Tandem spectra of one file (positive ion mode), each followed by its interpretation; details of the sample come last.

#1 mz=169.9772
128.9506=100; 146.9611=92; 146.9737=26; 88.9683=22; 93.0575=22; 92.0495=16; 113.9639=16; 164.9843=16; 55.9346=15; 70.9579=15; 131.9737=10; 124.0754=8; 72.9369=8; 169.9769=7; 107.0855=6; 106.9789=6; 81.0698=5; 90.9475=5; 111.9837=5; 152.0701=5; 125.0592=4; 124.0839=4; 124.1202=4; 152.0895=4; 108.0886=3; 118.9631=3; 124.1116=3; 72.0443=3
Likely inorganic or metal-containing ion. Retention time: 0.1 min.

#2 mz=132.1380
86.0963=100 "C5H12N+ (C2H6O lost)"; 132.1380=28 "C7H18NO+ precursor"; 86.0599=19; 90.0912=18 "C4H12NO+ (C3H6 lost)"; 72.0807=10 "C4H10N+ (C3H8O lost)"; 58.0653=7 "C3H8N+ (C4H10O lost)"; 68.0494=6; 100.1123=3; 87.0440=3; 115.1355=2; 115.0502=2; 114.1274=2; 87.0552=2; 87.0996=1; 115.0753=1; 87.0632=1
C7H18NO+; most likely C7H17NO as [M+H]+. No structure assigned. Retention time: 0.3 min.
Chance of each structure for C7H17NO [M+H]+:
N-methyl-N-propylpropan-1-amine oxide, CCC[N+](C)([O-])CCC (in silico) 0.13
other 0.87

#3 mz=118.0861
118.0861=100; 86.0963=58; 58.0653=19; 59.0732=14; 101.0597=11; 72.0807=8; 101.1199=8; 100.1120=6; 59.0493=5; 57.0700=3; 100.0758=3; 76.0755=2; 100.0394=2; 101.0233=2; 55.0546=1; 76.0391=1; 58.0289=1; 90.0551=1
The ion is C5H12NO2+. Retention time: 0.3 min.

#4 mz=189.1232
126.0549=100 "C6H8NO2+ (C2H9NO lost)"; 86.0601=22 "C4H8NO+"; 115.0753=16 "C6H11O2+ (C2H6N2O lost)"; 87.0441=15 "C4H7O2+"; 143.0816=11 "C6H11N2O2+ (C2H6O lost)"; 132.1019=7 "C6H14NO2+ (C2H3NO lost)"; 189.1233=6 "C8H17N2O3+ precursor"; 70.0652=4 "C4H8N+"; 86.0964=4; 104.0261=2; 130.0500=2; 144.1020=2; 111.0439=1; 166.0455=1; 128.0784=1; 69.0335=1; 68.0496=1; 98.0601=1; 125.0709=1; 114.0549=1
C8H17N2O3+; most likely C8H16N2O3 as [M+H]+. No structure assigned. Likely class: Carboxylic acids and derivatives. Retention time: 0.5 min.

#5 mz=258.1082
126.0548=100 "C6H8NO2+"; 90.0550=85 "C3H8NO2+"; 143.0815=31 "C6H11N2O2+"; 86.0600=20 "C4H8NO+"; 169.0606=9 "C7H9N2O3+ (C3H7NO2 lost)"; 86.0963=8 "C5H12N+"; 70.0651=6 "C4H8N+"; 141.0656=6 "C6H9N2O2+"; 173.0554=6 "C6H9N2O4+ (C4H7NO lost)"; 145.0609=4 "C5H9N2O3+"; 207.0174=4; 129.1020=4 "C6H13N2O+"; 198.0750=3; 189.0065=3; 84.0442=2; 129.0656=2; 98.0600=1; 81.0446=1; 102.0548=1; 95.0489=1; 197.1001=1; 213.1236=1; 107.0489=1; 138.0546=1; 128.0703=1
C10H16N3O5+; most likely C10H15N3O5 as [M+H]+. No structure assigned. Likely class: Carboxylic acids and derivatives. Retention time: 0.6 min.

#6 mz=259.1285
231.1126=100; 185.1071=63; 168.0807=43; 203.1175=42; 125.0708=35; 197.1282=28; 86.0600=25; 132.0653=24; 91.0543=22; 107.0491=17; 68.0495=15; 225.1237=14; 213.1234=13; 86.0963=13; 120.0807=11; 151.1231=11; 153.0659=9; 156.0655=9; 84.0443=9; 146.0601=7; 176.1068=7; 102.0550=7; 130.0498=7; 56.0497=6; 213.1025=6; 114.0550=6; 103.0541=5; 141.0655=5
The ion is C11H19N2O5+. Another ion of the same compound would help confirm this. Retention time: 0.7 min.

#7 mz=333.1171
333.1172=100 "C13H18N4NaO5+ precursor"; 248.0640=47 "C9H11N3NaO4+ (C4H7NO lost)"; 165.0634=7 "C6H10N2NaO2+"; 191.0425=5 "C7H8N2NaO3+"; 86.0964=3 "C5H12N+"; 220.0693=2 "C8H11N3NaO3+"; 163.0108=2; 108.0418=2 "C4H7NNaO+"; 146.1179=2; 90.9767=2; 86.0596=1
Ion formula probably C13H18N4NaO5+. Another ion of the same compound would help confirm this. Retention time: 0.7 min.

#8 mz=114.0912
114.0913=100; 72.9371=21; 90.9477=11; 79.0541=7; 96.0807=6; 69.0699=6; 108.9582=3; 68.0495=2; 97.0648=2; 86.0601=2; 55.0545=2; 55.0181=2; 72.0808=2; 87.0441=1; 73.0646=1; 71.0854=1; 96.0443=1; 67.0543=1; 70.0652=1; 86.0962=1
C6H12NO+; most likely C6H11NO as [M+H]+. No structure assigned. Retention time: 0.9 min.

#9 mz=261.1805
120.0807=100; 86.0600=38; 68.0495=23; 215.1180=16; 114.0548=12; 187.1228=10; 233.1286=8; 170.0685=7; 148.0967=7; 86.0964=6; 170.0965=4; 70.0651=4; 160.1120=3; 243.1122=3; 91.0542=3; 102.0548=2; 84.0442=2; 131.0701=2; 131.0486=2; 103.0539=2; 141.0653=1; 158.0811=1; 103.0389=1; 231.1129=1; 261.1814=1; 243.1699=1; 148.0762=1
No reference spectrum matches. Tentative formulas, best first: C12H25N2O4+ 0.86. Top candidate: [M+H]+ of C12H24N2O4. Under C12H25N2O4+: peaks explained: 148.0967 C6H14NO3+, 120.0807 C8H10N+, 114.0548 C5H8NO2+, 86.0964 C5H12N+, 86.0600 C4H8NO+, 68.0495 C4H6N+. Retention time: 1.1 min.

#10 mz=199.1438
86.0964=100 "C5H12N+"; 86.0600=42 "C4H8NO+"; 125.0024=38; 70.0651=28 "C4H8N+"; 182.1174=24 "C10H16NO2+ (NH3 lost)"; 74.0963=23 "C4H12N+"; 199.1443=21 "C10H19N2O2+ precursor"; 158.0027=16; 97.0648=15 "C6H9O+"; 106.9919=12; 176.0130=12; 97.0076=12; 69.0699=11 "C5H9+"; 72.0808=10 "C4H10N+"; 100.0757=8 "C5H10NO+ (C5H9NO lost)"; 154.1223=7 "C9H16NO+ (CH3NO lost)"; 57.0701=7 "C4H9+"; 111.1169=6 "C8H15+ (C2H4N2O2 lost)"; 93.0698=5 "C7H9+"; 91.0541=5 "C7H7+"; 135.0803=5 "C9H11O+ (CH8N2O lost)"; 139.0752=5 "C8H11O2+ (C2H8N2 lost)"; 128.9507=4; 146.9613=4; 126.1277=4 "C8H16N+ (C2H3NO2 lost)"; 128.0701=4; 153.0911=4; 85.0650=3
Ion formula probably C10H19N2O2+. Another ion of the same compound would help confirm this. Retention time: 1.1 min.

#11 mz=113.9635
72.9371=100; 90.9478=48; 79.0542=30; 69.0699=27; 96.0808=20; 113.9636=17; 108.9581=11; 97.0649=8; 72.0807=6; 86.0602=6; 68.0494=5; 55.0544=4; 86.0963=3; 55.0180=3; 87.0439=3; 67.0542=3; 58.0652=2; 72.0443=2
Likely iron adduct ion: FeC2H4NO+. Retention time: 1.3 min.

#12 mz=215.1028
102.0550=100 "C4H8NO2+"; 86.0600=58 "C4H8NO+"; 187.1229=45; 126.0549=34 "C6H8NO2+ (C3H7NO2 lost)"; 86.0964=23 "C5H12N+"; 169.0608=21 "C7H9N2O3+ (C2H6O lost)"; 130.0498=20 "C5H8NO3+ (C4H7NO lost)"; 160.1121=18; 68.0496=17 "C4H6N+"; 120.0806=11 "C8H10N+ (CH5NO4 lost)"; 141.0656=10 "C6H9N2O2+ (C3H6O2 lost)"; 91.0543=10 "C7H7+"; 70.0651=8 "C4H8N+"; 170.0966=8; 114.0549=6 "C5H8NO2+"; 95.0856=6 "C7H11+"; 58.0654=5 "C3H8N+"; 102.0917=4; 169.1335=4; 81.0698=3; 74.0963=3; 198.1123=3; 97.0649=3; 131.0817=3; 133.1013=3; 69.0699=3; 151.9380=3; 137.0959=2
C9H15N2O4+; most likely C9H14N2O4 as [M+H]+. No structure assigned. Retention time: 1.3 min.

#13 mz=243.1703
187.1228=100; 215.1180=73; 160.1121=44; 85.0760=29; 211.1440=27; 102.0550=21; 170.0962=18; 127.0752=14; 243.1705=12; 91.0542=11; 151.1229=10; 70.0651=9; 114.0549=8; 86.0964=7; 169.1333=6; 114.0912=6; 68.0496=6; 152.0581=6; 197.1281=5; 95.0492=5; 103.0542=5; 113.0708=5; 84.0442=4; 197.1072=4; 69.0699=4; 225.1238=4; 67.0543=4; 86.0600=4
Ion formula probably C12H23N2O3+. Retention time: 1.6 min.

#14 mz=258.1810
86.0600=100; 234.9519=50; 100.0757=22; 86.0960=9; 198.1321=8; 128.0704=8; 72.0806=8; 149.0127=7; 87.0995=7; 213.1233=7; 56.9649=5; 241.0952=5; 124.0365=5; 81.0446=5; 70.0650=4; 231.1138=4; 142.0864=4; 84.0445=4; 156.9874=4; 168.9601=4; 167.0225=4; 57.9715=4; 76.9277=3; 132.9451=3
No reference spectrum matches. No confident formula. Fragments with one fitting formula: 86.0960 C5H12N+, 86.0600 C4H8NO+, 72.0806 C4H10N+. Retention time: 1.9 min.

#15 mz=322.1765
102.0550=100 "C4H8NO2+"; 120.0808=47 "C8H10N+"; 148.0757=43 "C9H10NO+"; 86.0598=13 "C4H8NO+"; 176.0696=11; 322.1726=9 "C16H24N3O4+ precursor"; 84.0440=8 "C4H6NO+"; 105.0699=7 "C8H9+"; 148.0962=7 "C6H14NO3+"; 277.1197=7 "C14H17N2O4+ (C2H7N lost)"; 282.7463=6; 154.1970=6; 196.9332=6; 62.9693=5
C16H24N3O4+; most likely C16H23N3O4 as [M+H]+. No structure assigned. Retention time: 2.1 min.
Chance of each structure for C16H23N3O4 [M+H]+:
CN(C)C(=O)C(Cc1ccccc1)NC(=O)C1NCC(O)C1O (in silico) 0.15
CCNC(=O)C(Cc1ccccc1)NC(=O)C(N)CCC(=O)O (in silico) 0.03
other 0.82

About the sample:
Source given for the study: community of organisms
Acquired on: Q Exactive Plus
Preparation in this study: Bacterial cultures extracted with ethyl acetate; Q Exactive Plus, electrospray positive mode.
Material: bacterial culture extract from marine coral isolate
Method: Q Exactive Plus, positive ESI
Extract: ethyl acetate
Project: 18 Bacterial Strains 03092020
Tags: marine, bacteria
